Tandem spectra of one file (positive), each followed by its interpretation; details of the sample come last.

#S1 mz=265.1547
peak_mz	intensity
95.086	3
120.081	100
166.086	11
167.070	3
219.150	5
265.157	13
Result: Likely Phenylalanylvaline, CC(C)C(NC(=O)C(N)Cc1ccccc1)C(=O)O or a close isomer (C14H20N2O3, [M+H]+). Class: Carboxylic acids and derivatives. Estimated probability 0.74. Elutes at 409 s.
Annotated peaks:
- 265.157 precursor
- 219.150 C13H19N2O+
- 166.086 C9H12NO2+
- 120.081 C8H10N+
Chance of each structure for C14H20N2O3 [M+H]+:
- Phenylalanylvaline, CC(C)C(NC(=O)C(N)Cc1ccccc1)C(=O)O: 0.39
- other: 0.61

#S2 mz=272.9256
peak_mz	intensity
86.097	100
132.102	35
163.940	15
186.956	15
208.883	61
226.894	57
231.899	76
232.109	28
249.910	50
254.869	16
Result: Reads as inorganic or metal-containing ion. Estimated probability 0.65. Elutes at 547 s.

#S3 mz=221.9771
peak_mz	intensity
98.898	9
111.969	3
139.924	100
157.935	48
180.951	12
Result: Reads as inorganic or metal-containing ion. Estimated probability 0.80. Elutes at 440 s.

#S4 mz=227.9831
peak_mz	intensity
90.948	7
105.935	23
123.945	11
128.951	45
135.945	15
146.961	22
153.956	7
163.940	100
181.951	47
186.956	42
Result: Reads as inorganic or metal-containing ion. Estimated probability 0.80. Elutes at 538 s.

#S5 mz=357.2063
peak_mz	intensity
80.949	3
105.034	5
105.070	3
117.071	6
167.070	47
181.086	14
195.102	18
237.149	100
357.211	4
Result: Ion C22H29O4+, likely [M+H]+ of C22H28O4; structure open. Estimated probability 0.71. Elutes at 397 s.
Annotated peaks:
- 237.149 C14H21O3+
- 195.102 C11H15O3+
- 181.086 C10H13O3+
- 167.070 C9H11O3+
- 117.071 C9H9+
- 105.034 C7H5O+

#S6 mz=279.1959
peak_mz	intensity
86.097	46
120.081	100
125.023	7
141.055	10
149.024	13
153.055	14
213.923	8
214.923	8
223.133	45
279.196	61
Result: Losses from the precursor: C4H8 to 223.133. Low-mass fragments fit 153.055 C8H9O3+, 141.055 C7H9O3+, 86.097 C5H12N+. No formula scored well. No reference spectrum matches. Elutes at 396 s.

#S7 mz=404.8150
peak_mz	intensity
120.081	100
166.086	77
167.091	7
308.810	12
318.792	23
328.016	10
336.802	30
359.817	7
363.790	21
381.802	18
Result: Reads as inorganic or metal-containing ion. A better scan would help confirm this. Estimated probability 0.61. Elutes at 433 s.

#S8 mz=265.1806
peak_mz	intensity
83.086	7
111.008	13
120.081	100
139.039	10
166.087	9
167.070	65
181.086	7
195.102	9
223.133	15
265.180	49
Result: Losses from the precursor: C3H6 to 223.133. Low-mass fragments fit 111.008 C5H3O3+, 83.086 C6H11+. No formula scored well. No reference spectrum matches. Elutes at 394 s.

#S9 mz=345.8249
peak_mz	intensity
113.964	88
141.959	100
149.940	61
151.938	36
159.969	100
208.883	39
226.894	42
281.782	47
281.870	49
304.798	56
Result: Reads as inorganic or metal-containing ion. Estimated probability 0.80. Elutes at 540 s.

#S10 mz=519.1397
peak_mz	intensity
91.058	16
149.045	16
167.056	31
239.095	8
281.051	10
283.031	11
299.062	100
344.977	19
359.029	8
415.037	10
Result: Reads as siloxane background ion. Estimated probability 0.95. Elutes at 416 s.

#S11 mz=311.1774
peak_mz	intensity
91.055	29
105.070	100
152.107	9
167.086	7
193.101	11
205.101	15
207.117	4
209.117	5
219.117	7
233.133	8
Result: Low-mass fragments fit 152.107 C9H14NO+, 105.070 C8H9+, 91.055 C7H7+. Tentative formulas, best first: C17H28O3P+, score 0.09. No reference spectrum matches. Elutes at 404 s.

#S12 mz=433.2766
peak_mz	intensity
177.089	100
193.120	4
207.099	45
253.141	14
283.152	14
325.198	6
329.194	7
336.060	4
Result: Ion formula probably C18H37N6O6+. Estimated probability 0.71. Elutes at 378 s.
Annotated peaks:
- 329.194 C13H25N6O4+
- 283.152 C13H21N3O4+•
- 207.099 C8H11N6O+
- 193.120 C8H13N6+
- 177.089 C7H9N6+
Chance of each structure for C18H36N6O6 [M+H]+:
- CC(C)OCN(CO)c1nc(N(CO)COC(C)C)nc(N(CO)COC(C)C)n1: 0.06
- CCC(CN(COC)c1nc(N(COC)COC)nc(N(COC)COC)n1)OC: 0.04
- other: 0.90

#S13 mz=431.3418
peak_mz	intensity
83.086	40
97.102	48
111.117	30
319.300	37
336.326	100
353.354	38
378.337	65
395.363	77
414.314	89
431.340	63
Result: Low-mass fragments fit 111.117 C8H15+, 97.102 C7H13+, 83.086 C6H11+. No formula scored well. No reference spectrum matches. Elutes at 476 s.

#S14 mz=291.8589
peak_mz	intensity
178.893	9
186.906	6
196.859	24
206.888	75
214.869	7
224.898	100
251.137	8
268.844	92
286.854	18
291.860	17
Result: Reads as inorganic or metal-containing ion. Estimated probability 0.80. Elutes at 544 s.

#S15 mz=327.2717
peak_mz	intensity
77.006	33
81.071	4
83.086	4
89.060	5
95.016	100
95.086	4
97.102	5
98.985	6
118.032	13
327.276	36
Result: Low-mass fragments fit 97.102 C7H13+, 89.060 C4H9O2+. No formula scored well. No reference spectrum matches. Elutes at 408 s.

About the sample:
Source: Alteromonas
Acquired on: Q Exactive
Preparation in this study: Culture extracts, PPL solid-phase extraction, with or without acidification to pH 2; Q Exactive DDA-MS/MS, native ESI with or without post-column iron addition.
Run details: extract: PPL SPE, not acidified; method: native ESI with post-column iron addition; genotype: wild type; medium: iron-supplemented medium
Project: Altermonas Iron Limiting Media Metabolomic Profling
